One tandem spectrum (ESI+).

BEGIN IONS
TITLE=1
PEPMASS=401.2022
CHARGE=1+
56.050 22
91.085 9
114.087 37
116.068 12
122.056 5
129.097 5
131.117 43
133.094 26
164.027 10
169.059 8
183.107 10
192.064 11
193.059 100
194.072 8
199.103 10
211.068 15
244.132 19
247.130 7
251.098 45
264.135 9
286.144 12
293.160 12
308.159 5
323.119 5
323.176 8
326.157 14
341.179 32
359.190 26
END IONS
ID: Mass differences fit C2H2O to 359.190, C2H4O2 to 341.179. Low-mass fragments fit 169.059 C7H9N2O3+. RT 497 s.

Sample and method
MS platform: 6530A Q-TOF LC/MS
Preparation in this study: Standards analysed by LC-MS/MS on an Agilent 6530A Q-TOF with collision energies of 10, 20 and 30 eV.
Study design: MS2 spectra of purified schizokinen and its analogues (schizokinen, schizokinen A, N-deoxy-schizokinen, N-deoxy-schizokinen A) were acquired at three collision energies for molecular networking. The runs are standards named by precursor m/z.
Run type: standard
Dataset: Schizokinen and its analogues - MS2 - molecular networking
Keywords: Schizokinen derivatives MS2
